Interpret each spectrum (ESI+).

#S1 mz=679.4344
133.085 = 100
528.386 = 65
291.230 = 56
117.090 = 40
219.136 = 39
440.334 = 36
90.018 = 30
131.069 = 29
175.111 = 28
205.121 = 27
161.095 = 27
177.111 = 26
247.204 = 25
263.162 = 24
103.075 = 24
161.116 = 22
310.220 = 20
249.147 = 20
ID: Fragments with one fitting formula: 161.116 C8H17O3+, 133.085 C6H13O3+, 131.069 C6H11O3+, 117.090 C6H13O2+, 103.075 C5H11O2+. Possible markers: 133.085 (polyethylene glycol unit). No confident formula. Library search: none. RT = 1009 s

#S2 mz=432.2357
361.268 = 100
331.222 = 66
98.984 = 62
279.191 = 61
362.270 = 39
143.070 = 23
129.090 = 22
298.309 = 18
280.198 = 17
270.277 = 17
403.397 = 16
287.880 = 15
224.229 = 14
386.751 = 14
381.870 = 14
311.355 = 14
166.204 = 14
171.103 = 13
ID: Best ion formula, uncertain: C24H34NO6+. A better scan would help confirm this. RT = 1010 s

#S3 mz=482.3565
104.106 = 100 "C5H14NO+"
482.357 = 26 "C24H53NO6P+ (precursor)"
184.072 = 18 "C5H15NO4P+"
124.999 = 3
ID: Likely the lipid LPC O-16:0 (C24H52NO6P, [M+H]+). (p = 0.84). RT = 1176 s

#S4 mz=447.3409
447.341 = 100 "C26H48NaO4+ (precursor)"
359.253 = 30 "C21H36NaO3+ (loss of C5H12O)"
347.253 = 18 "C20H36NaO3+ (loss of C6H12O)"
429.331 = 11 "C26H46NaO3+ (loss of H2O)"
329.243 = 3 "C20H34NaO2+ (loss of C6H14O2)"
417.330 = 2 "C25H46NaO3+ (loss of CH2O)"
159.100 = 2 "C8H15O3+"
259.165 = 1
135.080 = 1
411.285 = 1
401.177 = 1
365.264 = 1
104.070 = 1
ID: Best ion formula, uncertain: C26H48NaO4+. A better scan would help confirm this. (p = 0.71). RT = 1181 s

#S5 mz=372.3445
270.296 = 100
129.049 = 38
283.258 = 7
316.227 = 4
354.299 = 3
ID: Best ion formula, uncertain: C22H46NO3+. A better scan would help confirm this. Much of the strong signal is not assigned to this ion. RT = 1477 s

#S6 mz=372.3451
372.344 = 100 "C22H46NO3+ (precursor)"
129.090 = 44 "C7H13O2+"
270.277 = 33 "C17H36NO+ (loss of C5H10O2)"
ID: The ion is C22H46NO3+. A better scan would help confirm this. (p = 0.94). RT = 1555 s

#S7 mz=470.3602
229.084 = 100 "C14H13O3+"
285.146 = 69 "C18H21O3+ (loss of C12H27N)"
355.223 = 32 "C23H31O3+ (loss of C7H17N)"
298.308 = 30 "C19H40NO+ (loss of C11H8O2)"
341.208 = 20
187.073 = 18 "C12H11O2+"
367.223 = 17
270.277 = 16 "C17H36NO+"
414.263 = 15
369.238 = 8
243.137 = 7 "C16H19O2+"
199.132 = 5 "C11H19O3+"
234.157 = 5
204.139 = 4
141.884 = 3
207.023 = 3
358.141 = 3
148.968 = 3
ID: The ion is C30H48NO3+. A better scan would help confirm this. (p = 0.91). RT = 1556 s

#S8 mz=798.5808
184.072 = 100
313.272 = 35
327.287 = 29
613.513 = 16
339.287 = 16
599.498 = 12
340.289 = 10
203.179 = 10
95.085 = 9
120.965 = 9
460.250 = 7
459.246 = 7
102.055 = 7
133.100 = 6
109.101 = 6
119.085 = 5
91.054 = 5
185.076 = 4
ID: Fragments with one fitting formula: 133.100 C10H13+, 119.085 C9H11+, 109.101 C8H13+, 102.055 C4H8NO2+, 95.085 C7H11+, 91.054 C7H7+. No confident formula. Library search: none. RT = 1559 s

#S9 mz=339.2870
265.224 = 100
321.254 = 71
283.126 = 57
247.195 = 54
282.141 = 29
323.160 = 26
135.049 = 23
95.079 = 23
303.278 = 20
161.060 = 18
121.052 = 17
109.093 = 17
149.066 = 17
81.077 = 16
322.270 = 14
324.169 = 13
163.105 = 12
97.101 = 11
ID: The ion is C21H39O3+. A better scan would help confirm this. Much of the strong signal is not assigned to this ion. RT = 1654 s

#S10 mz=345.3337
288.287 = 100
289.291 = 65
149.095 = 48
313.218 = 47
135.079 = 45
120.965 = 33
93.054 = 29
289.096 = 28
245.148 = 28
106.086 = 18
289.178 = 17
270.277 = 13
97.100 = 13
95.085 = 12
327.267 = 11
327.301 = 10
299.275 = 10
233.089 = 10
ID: Best ion formula, uncertain: C21H45O3+. RT = 1732 s

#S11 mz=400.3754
400.376 = 100 "C24H50NO3+ (precursor)"
298.309 = 42 "C19H40NO+ (loss of C5H10O2)"
129.090 = 40 "C7H13O2+"
157.121 = 2 "C9H17O2+"
270.278 = 1
ID: Best ion formula, uncertain: C24H50NO3+. (p = 0.71). RT = 1742 s

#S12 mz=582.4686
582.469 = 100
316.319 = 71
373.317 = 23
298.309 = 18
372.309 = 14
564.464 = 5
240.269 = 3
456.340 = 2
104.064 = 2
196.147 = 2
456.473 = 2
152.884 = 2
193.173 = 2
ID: Candidate ion formulas, none certain: C34H64NO6+ (71% of fragment height). If C34H64NO6+: main product ions: 372.309 C21H42NO4+, 316.319 C19H42NO2+, 298.309 C19H40NO+. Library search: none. RT = 1792 s

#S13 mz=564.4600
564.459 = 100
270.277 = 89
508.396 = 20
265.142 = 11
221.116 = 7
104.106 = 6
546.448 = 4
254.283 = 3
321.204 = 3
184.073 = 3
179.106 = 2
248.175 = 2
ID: Candidate ion formulas, none certain: C34H62NO5+ (90% of fragment height). Top candidate: [M+H]+ of C34H61NO5. If C34H62NO5+: peaks explained: 546.448 C34H60NO4+, 508.396 C30H54NO5+, 270.277 C17H36NO+, 265.142 C15H21O4+, 221.116 C13H17O3+, 104.106 C5H14NO+. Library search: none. RT = 1838 s

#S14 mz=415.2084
119.085 = 100 "C9H11+"
171.137 = 31 "C10H19O2+"
270.277 = 25
143.106 = 8 "C8H15O2+"
298.308 = 8
271.281 = 4
359.174 = 4
172.140 = 3
ID: Best ion formula, uncertain: C24H31O6+. A better scan would help confirm this. (p = 0.69). RT = 1865 s.
Structure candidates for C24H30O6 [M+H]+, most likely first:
  Dimethyldibenzylidene sorbitol, Cc1ccc(C2OC3COC(c4ccc(C)c(C)c4)OC3C(C(O)CO)O2)cc1C (0.11)
  CCc1ccc(C2OC3COC(c4ccc(CC)cc4)OC3C(C(O)CO)O2)cc1 (0.06)
  other (0.83)

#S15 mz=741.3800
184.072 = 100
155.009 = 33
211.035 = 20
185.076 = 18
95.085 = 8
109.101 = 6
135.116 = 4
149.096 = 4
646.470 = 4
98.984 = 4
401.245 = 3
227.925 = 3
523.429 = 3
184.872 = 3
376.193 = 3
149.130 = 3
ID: Fragments with one fitting formula: 109.101 C8H13+, 95.085 C7H11+. Candidate ion formulas, none certain: C33H63N2O12P2+ (85% of fragment height). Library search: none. RT = 1987 s

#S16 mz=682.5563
264.267 = 100 "C18H34N+"
252.267 = 11 "C17H34N+"
282.277 = 10 "C18H36NO+"
504.511 = 4 "C34H66NO+ (loss of C6H10O6)"
520.506 = 3
256.262 = 2
502.495 = 2
ID: Likely the lipid HexCer 34:1;O2 (C40H77NO8, [M+H-H2O]+). (p = 0.81). RT = 2325 s

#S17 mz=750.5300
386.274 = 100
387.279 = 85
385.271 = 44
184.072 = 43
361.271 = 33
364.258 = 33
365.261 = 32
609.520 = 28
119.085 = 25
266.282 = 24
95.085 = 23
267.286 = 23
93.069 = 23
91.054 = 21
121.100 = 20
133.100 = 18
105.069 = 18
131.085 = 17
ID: Fragments with one fitting formula: 133.100 C10H13+, 131.085 C10H11+, 121.100 C9H13+, 119.085 C9H11+, 105.069 C8H9+, 95.085 C7H11+, 93.069 C7H9+, 91.054 C7H7+. Possible markers: 91.054 (benzyl or tropylium). No confident formula. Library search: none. RT = 2535 s

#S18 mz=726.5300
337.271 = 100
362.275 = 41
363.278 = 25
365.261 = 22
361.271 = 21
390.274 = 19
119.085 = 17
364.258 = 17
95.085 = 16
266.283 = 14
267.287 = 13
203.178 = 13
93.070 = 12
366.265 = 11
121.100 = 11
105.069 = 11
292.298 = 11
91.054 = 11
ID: Fragments with one fitting formula: 121.100 C9H13+, 119.085 C9H11+, 105.069 C8H9+, 95.085 C7H11+, 93.070 C7H9+, 91.054 C7H7+. No confident formula. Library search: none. RT = 2625 s

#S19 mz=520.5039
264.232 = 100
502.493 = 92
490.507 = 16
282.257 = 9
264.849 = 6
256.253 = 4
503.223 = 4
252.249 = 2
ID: The ion is C34H66NO2+. A better scan would help confirm this. RT = 2647 s

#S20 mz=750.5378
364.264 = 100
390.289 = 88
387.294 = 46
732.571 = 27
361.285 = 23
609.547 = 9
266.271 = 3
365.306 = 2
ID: The ion is C43H77NO7P+. RT = 2660 s

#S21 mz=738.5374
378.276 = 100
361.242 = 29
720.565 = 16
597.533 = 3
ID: The ion is C42H77NO7P+. Class: Glycerophospholipids. A better scan would help confirm this. (p = 0.90). RT = 2751 s

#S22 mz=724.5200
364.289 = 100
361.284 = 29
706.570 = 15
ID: Best ion formula, uncertain: C41H75NO7P+. A better scan would help confirm this. RT = 2771 s

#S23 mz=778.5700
387.286 = 100 "C25H39O3+"
184.072 = 91 "C5H15NO4P+"
392.289 = 27 "C20H43NO4P+"
185.075 = 22
294.313 = 18 "C20H40N+"
186.076 = 15
95.085 = 8 "C7H11+"
119.084 = 6 "C9H11+"
133.100 = 6 "C10H13+"
389.304 = 6 "C25H41O3+"
121.101 = 6 "C9H13+"
164.007 = 5
107.085 = 5 "C8H11+"
91.054 = 5 "C7H7+"
131.084 = 5 "C10H11+"
93.069 = 5 "C7H9+"
105.069 = 5 "C8H9+"
109.100 = 4
ID: The ion is C45H81NO7P+. A better scan would help confirm this. (p = 0.92). RT = 3173 s

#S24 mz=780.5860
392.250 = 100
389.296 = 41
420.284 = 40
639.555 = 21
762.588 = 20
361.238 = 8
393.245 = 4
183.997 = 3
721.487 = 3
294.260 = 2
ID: The ion is C45H83NO7P+. A better scan would help confirm this. RT = 3197 s

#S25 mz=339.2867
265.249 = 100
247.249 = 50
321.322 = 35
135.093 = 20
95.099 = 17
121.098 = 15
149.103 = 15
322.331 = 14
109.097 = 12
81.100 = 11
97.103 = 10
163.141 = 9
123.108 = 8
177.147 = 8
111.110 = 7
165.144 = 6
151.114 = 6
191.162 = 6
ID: Best ion formula, uncertain: C21H39O3+. May be an in-source fragment. Much of the strong signal is not assigned to this ion. RT = 3210 s

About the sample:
Sample origin: Homo sapiens
Mass spectrometer: LTQ Orbitrap Velos
Study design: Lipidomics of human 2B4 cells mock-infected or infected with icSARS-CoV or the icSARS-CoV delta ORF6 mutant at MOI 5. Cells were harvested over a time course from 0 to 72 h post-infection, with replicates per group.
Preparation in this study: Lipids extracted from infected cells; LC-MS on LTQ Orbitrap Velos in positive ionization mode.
Run details: treatment: icSARS-CoV infection; method: lipidomics, positive ionization, LTQ Orbitrap Velos; time: 12 h post-infection; material: cells; strain: 2B4; dose: MOI 5
Dataset: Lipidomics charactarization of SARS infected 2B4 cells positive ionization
